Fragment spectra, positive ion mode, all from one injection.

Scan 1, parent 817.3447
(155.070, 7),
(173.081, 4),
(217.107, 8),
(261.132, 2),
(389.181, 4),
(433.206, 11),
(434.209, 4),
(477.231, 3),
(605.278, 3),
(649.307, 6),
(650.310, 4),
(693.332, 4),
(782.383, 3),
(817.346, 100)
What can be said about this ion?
Ion C36H58NaO19+, likely [M+Na]+ of C36H58O19; structure open. This ion alone may not settle the call. (p = 0.83). RT 0.3 min.
Peaks: 817.346: C36H58NaO19+ precursor; 173.081: C8H13O4+; 155.070: C8H11O3+

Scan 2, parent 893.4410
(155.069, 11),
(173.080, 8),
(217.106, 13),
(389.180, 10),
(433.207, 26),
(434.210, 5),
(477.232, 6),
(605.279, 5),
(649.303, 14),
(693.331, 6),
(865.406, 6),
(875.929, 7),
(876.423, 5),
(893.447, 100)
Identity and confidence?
Precursor loses NH3 to 876.423, C2H4 to 865.406. Formula: undetermined. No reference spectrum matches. RT 0.3 min.

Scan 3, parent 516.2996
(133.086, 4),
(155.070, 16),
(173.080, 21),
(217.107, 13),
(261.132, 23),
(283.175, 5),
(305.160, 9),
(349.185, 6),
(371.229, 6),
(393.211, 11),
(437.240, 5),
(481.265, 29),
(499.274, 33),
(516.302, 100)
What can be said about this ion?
Ion formula probably C22H46NO12+. This ion alone may not settle the call. (p = 0.88). RT 0.3 min.
Peaks: 516.302: C22H46NO12+ precursor; 499.274: C22H43O12+ loss of NH3; 481.265: C22H41O11+ loss of H2O + NH3; 437.240: C20H37O10+ loss of C2H9NO2; 371.229: C16H35O9+; 283.175: C12H27O7+; 261.132: C12H21O6+; 217.107: C10H17O5+; 173.080: C8H13O4+; 155.070: C8H11O3+; 133.086: C6H13O3+

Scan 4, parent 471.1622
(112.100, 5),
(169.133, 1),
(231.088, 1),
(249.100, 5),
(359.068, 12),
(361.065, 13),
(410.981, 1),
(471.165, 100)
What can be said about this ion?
Ion formula C20H32KO10+; adduct and structure open. This ion alone may not settle the call. RT 0.4 min.

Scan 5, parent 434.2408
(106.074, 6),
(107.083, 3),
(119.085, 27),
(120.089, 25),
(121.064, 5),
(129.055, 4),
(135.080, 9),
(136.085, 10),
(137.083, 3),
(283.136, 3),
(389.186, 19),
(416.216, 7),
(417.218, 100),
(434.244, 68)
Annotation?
Precursor loses NH3 to 417.218, C2H7N to 389.186. Ranked ion formulas (unconfirmed): C26H32N3O3+ (90% of fragment height); C24H33N3NaO3+ (90% of fragment height). Top candidate: [M+H]+ of C26H31N3O3. Assuming C26H32N3O3+: fragment formulas: 417.218 C26H29N2O3+, 389.186 C24H25N2O3+, 135.080 C9H11O+, 129.055 C6H9O3+, 121.064 C8H9O+, 119.085 C9H11+. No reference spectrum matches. RT 0.6 min.

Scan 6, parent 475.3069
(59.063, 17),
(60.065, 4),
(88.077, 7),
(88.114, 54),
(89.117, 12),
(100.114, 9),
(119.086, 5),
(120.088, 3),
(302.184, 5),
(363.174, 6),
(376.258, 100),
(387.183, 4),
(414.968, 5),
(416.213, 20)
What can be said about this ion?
Low-mass fragments fit 88.114 C5H14N+, 88.077 C4H10NO+. Formula: undetermined. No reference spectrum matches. RT 0.6 min.

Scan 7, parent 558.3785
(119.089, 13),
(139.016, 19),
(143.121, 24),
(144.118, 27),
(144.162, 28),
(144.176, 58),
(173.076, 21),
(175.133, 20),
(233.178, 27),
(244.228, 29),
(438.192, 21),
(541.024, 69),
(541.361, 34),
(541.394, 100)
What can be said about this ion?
Low-mass fragments fit 144.176 C9H22N+. Formula: undetermined. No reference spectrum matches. RT 0.7 min.

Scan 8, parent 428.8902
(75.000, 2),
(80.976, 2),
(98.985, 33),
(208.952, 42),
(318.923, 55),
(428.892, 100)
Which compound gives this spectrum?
Ion formula C9H16Cl6O4P+; adduct and structure open. RT 0.7 min.

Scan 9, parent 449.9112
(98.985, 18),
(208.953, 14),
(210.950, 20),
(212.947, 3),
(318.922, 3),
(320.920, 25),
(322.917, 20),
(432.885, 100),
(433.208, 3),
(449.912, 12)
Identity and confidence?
Likely inorganic or metal-containing ion. (p = 0.80). RT 0.7 min.

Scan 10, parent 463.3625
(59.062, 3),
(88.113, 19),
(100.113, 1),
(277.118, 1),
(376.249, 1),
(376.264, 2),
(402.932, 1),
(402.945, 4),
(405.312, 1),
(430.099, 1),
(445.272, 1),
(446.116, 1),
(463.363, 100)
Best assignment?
Low-mass fragments fit 100.113 C6H14N+, 88.113 C5H14N+, 59.062 C2H7N2+. Formula: undetermined. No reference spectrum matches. RT 0.7 min.

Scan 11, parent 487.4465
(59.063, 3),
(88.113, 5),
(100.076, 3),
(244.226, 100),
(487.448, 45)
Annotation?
Possibly a dimer of the ion at 244.226. Ranked ion formulas (unconfirmed): C28H59N2O4+ (78% of fragment height). Assuming C28H59N2O4+: peaks explained: 244.226 C14H30NO2+, 88.113 C5H14N+. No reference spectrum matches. RT 0.7 min.

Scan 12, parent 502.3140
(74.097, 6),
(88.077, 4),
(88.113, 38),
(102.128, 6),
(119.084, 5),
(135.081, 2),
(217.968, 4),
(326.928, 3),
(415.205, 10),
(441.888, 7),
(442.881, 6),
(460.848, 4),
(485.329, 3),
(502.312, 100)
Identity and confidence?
Low-mass fragments fit 102.128 C6H16N+, 88.113 C5H14N+, 88.077 C4H10NO+, 74.097 C4H12N+. Formula: undetermined. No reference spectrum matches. RT 0.7 min.

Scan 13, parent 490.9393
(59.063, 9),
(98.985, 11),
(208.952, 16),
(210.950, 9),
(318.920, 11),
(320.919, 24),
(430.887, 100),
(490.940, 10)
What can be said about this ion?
Likely inorganic or metal-containing ion. (p = 0.80). RT 0.8 min.

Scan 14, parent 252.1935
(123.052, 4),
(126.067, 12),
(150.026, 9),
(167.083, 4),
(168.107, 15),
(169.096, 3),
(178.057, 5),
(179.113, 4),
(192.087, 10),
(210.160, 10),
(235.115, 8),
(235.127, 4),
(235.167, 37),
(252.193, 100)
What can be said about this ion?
Ion formula C13H27NNaO2+; adduct and structure open. This ion alone may not settle the call. RT 0.8 min.

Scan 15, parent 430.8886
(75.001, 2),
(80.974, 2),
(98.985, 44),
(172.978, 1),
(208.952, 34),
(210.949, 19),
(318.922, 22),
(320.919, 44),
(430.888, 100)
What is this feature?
Likely inorganic or metal-containing ion. (p = 0.80). RT 0.8 min.

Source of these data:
Run type: standard
Material: lipid standards
Dataset: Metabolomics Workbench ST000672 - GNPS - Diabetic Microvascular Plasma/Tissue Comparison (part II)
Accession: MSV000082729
